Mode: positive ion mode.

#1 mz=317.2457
{105.0704, 57} <C8H9+>
{107.0866, 21} <C8H11+>
{117.0698, 56} <C9H9+>
{119.0854, 49} <C9H11+>
{128.0646, 30}
{129.0712, 63} <C10H9+>
{131.0849, 100} <C10H11+>
{133.0990, 31}
{141.0685, 45} <C11H9+>
{143.0848, 45} <C11H11+>
{145.1012, 68} <C11H13+>
{155.0864, 34} <C12H11+>
{157.1004, 28} <C12H13+>
{159.1187, 37}
{161.0982, 26}
{169.1027, 43}
{171.1160, 22} <C13H15+>
{173.0957, 19} <C12H13O+>
{173.1331, 26} <C13H17+>
{175.1501, 20}
{183.1141, 39}
{187.1118, 22} <C13H15O+>
{187.1512, 21}
{197.1315, 19}
{201.1277, 21} <C14H17O+>
{201.1615, 16} <C15H21+>
{243.2076, 27}
{267.2081, 19} <C20H27+ loss of CH6O2>
Annotation: Tentatively the lipid FA 20:4;O methyl ester (C21H34O3, [M+H-H2O]+). tR 6.9 min.

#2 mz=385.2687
{107.0859, 14} <C8H11+>
{109.0980, 13}
{121.1028, 10}
{133.0999, 17}
{135.1155, 10}
{145.1029, 15}
{147.1173, 25} <C11H15+>
{149.1305, 10}
{159.1177, 14} <C12H15+>
{161.1311, 13}
{173.1305, 11}
{183.1059, 9}
{184.0701, 9}
{185.1335, 9} <C14H17+>
{187.1474, 10} <C14H19+>
{199.1470, 15}
{201.1641, 11} <C15H21+>
{213.1658, 14}
{215.1770, 10}
{227.1810, 11} <C17H23+>
{239.1790, 17}
{241.1917, 11}
{253.1885, 21}
{254.2011, 77}
{255.2092, 100}
{256.2129, 22}
{365.3231, 16}
{366.3243, 12}
Annotation: Ion formula probably C23H38NaO3+. This ion alone may not settle the call. tR 7.4 min.

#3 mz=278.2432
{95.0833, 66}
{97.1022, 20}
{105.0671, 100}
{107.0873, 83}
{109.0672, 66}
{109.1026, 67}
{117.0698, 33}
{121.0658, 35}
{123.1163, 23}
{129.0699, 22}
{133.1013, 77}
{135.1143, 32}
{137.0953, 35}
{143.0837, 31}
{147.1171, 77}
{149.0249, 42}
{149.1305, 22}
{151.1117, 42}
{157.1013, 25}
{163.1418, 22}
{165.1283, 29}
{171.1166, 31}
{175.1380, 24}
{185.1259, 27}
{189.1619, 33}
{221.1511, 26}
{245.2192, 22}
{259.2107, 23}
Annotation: Ion formula probably C16H33NNaO+. This ion alone may not settle the call. tR 7.1 min.

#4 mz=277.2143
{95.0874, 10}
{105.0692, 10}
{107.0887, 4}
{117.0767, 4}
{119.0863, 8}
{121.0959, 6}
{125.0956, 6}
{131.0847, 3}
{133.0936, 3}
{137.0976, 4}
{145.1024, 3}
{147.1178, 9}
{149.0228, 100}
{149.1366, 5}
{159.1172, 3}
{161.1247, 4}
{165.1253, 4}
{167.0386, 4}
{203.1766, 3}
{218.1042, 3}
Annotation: Composition C18H29O2+; not identified further. A better scan would help confirm this. Some main peaks are unassigned, so the spectrum may be mixed. tR 6.3 min.

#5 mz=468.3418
{98.9817, 10}
{104.1054, 9} <C5H14NO+>
{107.0887, 15}
{109.0986, 7}
{119.0821, 10}
{130.0637, 7} <C9H8N+>
{131.0843, 10} <C10H11+>
{142.0274, 10}
{155.0096, 8} <C3H8O5P+>
{158.1014, 7}
{161.1377, 8}
{173.0291, 8}
{177.1291, 7}
{184.0727, 100}
{185.0761, 14}
{199.1097, 11}
{201.1650, 10} <C15H21+>
{227.1819, 7}
{253.1899, 8} <C12H30O3P+>
{281.2329, 7}
{294.3133, 34} <C20H40N+>
{295.3085, 10}
{313.1804, 7}
{381.3083, 13}
{386.2841, 7} <C21H41NO3P+ loss of C2H10O3>
{399.3234, 9}
{465.2696, 7}
{466.2994, 9}
Annotation: Tentatively the lipid LPE O-18:0 (C23H50NO6P, [M+H]+). A better scan would help confirm this. tR 6.5 min.

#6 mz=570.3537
{104.1070, 19} <C5H14NO+>
{124.9997, 4}
{146.9823, 5}
{184.0728, 100}
{185.0767, 6}
{509.2630, 22}
{510.2644, 7}
{570.3511, 5} <C30H53NO7P+ (precursor)>
Annotation: Probably LPC 22:5, C30H52NO7P, as [M+H]+. tR 5.9 min.

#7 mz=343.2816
{95.0857, 77} <C7H11+>
{105.0716, 11}
{107.0861, 25} <C8H11+>
{109.1006, 71} <C8H13+>
{117.0713, 12}
{119.0854, 76} <C9H11+>
{121.1013, 26} <C9H13+>
{123.0806, 31} <C8H11O+>
{125.0939, 13}
{127.1094, 21}
{129.0718, 13}
{131.0852, 31} <C10H11+>
{133.0999, 17} <C10H13+>
{135.1160, 27} <C10H15+>
{137.0959, 100} <C9H13O+>
{145.1001, 13} <C11H13+>
{147.1188, 15}
{149.1328, 15} <C11H17+>
{151.1126, 13} <C10H15O+>
{153.1282, 13} <C10H17O+>
{159.1359, 11}
{163.1090, 11}
{169.1214, 29} <C10H17O2+>
{181.1583, 12} <C12H21O+>
{183.1386, 13} <C11H19O2+>
{201.1465, 22} <C11H21O3+>
{261.2214, 13} <C18H29O+ loss of C2H10O3>
{279.2314, 28} <C18H31O2+ loss of C2H8O2>
Annotation: C20H39O4+; most likely C20H38O4 as [M+H]+. No structure assigned. A better scan would help confirm this. tR 7.1 min.
Ranked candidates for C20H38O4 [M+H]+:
ethyl 8-[3-(8-hydroxyoctyl)oxiran-2-yl]octanoate, CCOC(=O)CCCCCCCC1OC1CCCCCCCCO 14%
none of these 86%

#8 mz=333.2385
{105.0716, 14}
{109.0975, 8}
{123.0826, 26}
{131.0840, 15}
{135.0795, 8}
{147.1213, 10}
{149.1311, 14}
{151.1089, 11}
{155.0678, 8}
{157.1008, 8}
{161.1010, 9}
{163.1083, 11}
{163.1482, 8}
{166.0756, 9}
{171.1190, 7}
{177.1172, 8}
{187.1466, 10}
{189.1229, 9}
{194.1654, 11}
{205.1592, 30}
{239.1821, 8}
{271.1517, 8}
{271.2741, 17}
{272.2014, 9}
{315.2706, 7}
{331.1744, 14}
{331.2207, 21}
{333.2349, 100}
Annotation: Small ions: 163.1482 C12H19+. tR 7.2 min.

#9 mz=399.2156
{95.0844, 3}
{107.0876, 7}
{109.0260, 5} <C4H6NaO2+>
{119.0881, 5} <C6H15S+>
{131.0878, 3}
{149.1368, 3}
{157.9997, 11}
{159.0083, 100}
{159.1185, 5} <C9H19S+>
{160.0144, 5}
{161.1377, 3}
{184.0731, 18}
{185.1393, 4}
{201.1628, 3}
{215.1751, 4}
{263.1934, 13}
{311.2830, 12}
{312.1683, 13}
{312.3015, 5}
{313.0984, 4}
{313.1767, 99}
{314.1528, 4}
{314.1833, 14}
{315.1816, 5}
{316.2014, 4}
{340.3467, 3}
{397.2399, 3}
{399.2155, 51} <C19H36NaO5S+ (precursor)>
Annotation: Ion formula probably C19H36NaO5S+. A better scan would help confirm this. tR 6.7 min.

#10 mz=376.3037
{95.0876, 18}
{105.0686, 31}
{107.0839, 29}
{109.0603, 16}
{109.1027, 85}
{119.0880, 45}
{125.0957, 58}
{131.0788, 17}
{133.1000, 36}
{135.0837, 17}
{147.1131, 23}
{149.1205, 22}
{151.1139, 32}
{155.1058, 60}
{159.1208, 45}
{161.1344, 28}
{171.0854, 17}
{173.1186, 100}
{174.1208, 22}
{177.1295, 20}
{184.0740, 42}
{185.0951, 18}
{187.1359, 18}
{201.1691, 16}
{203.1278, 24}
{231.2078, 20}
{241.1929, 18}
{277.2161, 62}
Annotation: No confident match or formula. tR 5.7 min.

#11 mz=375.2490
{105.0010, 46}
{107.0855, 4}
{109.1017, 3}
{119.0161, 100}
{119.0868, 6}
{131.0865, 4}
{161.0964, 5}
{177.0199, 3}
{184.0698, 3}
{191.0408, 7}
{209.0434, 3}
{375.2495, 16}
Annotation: Ion formula probably C23H35O4+. A better scan would help confirm this. Some main peaks are unassigned, so the spectrum may be mixed. tR 6.6 min.

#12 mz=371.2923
{95.0870, 47}
{105.0693, 30} <C8H9+>
{107.0848, 63} <C8H11+>
{109.1020, 57} <C8H13+>
{115.0749, 28} <C6H11O2+>
{119.0837, 48}
{121.1003, 57} <C9H13+>
{133.1024, 73} <C10H13+>
{135.1166, 67} <C10H15+>
{145.1006, 22} <C11H13+>
{147.1159, 71} <C11H15+>
{149.1317, 40} <C11H17+>
{159.1184, 66}
{161.1337, 76} <C12H17+>
{163.1443, 35}
{175.1467, 49} <C13H19+>
{177.1274, 34} <C12H17O+>
{187.1460, 39} <C14H19+>
{189.1633, 26} <C14H21+>
{201.1628, 71} <C15H21+>
{207.1418, 23}
{209.1520, 31} <C13H21O2+>
{215.1792, 100} <C16H23+>
{229.1572, 23} <C16H21O+>
{261.1845, 24} <C17H25O2+>
{289.2091, 23}
{321.2550, 23} <C24H33+ loss of CH6O2>
{371.2898, 63} <C25H39O2+ (precursor)>
Annotation: Likely Methyl Deoxycholate, COC(=O)CCC(C)C1CCC2C3CCC4CC(O)CCC4(C)C3CC(O)C12C or a close isomer (C25H42O4, [M+H-2H2O]+). Class: Steroids and steroid derivatives. tR 6.4 min.
Ranked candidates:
Methyl Deoxycholate, COC(=O)CCC(C)C1CCC2C3CCC4CC(O)CCC4(C)C3CC(O)C12C as [M+H-2H2O]+ 47%
COC(=O)CCC(C)C1CCC2C3C(O)CC4CC(O)CCC4(C)C3CCC12C as [M+H-2H2O]+ 6%
COC(=O)CCC(C)C1CCC2C3CCC4C=CCCC4(C)C3CC(O)C12C as [M+H-H2O]+ 5%
COC(=O)CCC(C)C1CCC2C3CCC4CC(O)CCC4(C)C3C(O)CC12C as [M+H-2H2O]+ 5%
CC(CCC(=O)O)C1(C)CCC2C3C(O)CC4CC(O)CCC4(C)C3CCC21C as [M+H-2H2O]+ 3%
none of these 34%

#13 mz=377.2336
{104.9996, 54} <C3H5O2S+>
{119.0161, 100} <C4H7O2S+>
{120.0185, 5}
{191.0391, 7}
{375.2550, 4}
{375.3332, 11}
Annotation: C19H37O5S+; most likely C19H36O5S as [M+H]+. No structure assigned. Class: Carboxylic acids and derivatives. tR 6.7 min.

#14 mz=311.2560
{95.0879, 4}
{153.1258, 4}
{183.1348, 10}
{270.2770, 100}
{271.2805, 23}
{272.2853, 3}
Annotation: Composition C19H35O3+; not identified further. A better scan would help confirm this. Some main peaks are unassigned, so the spectrum may be mixed. tR 7.3 min.

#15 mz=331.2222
{95.0844, 5}
{105.0674, 19}
{107.0849, 8} <C8H11+>
{115.0577, 7}
{117.0702, 19} <C9H9+>
{119.0847, 9} <C9H11+>
{131.0844, 9}
{133.1001, 12}
{135.1161, 7} <C10H15+>
{141.0695, 7} <C11H9+>
{143.0848, 6} <C11H11+>
{145.1005, 21} <C11H13+>
{149.0208, 14} <C6H6NaO3+>
{151.1104, 9}
{155.0814, 6}
{157.1017, 8} <C12H13+>
{161.0983, 5}
{169.1040, 6}
{171.1145, 6}
{175.1492, 6} <C13H19+>
{184.0778, 5}
{185.1309, 9}
{187.1109, 9}
{189.1298, 5}
{203.1438, 14} <C14H19O+>
{215.1827, 5}
{217.1714, 5}
{331.2208, 100} <C19H32NaO3+ (precursor)>
Annotation: Tentatively the lipid FA 18:3;O methyl ester (C19H32O3, [M+Na]+). This ion alone may not settle the call. tR 7.0 min.

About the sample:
Source given for the study: animalia
Acquired on: maXis
Preparation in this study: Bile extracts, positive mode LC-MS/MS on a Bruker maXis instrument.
Material: bile
Method: positive mode LC-MS/MS, maXis
Study: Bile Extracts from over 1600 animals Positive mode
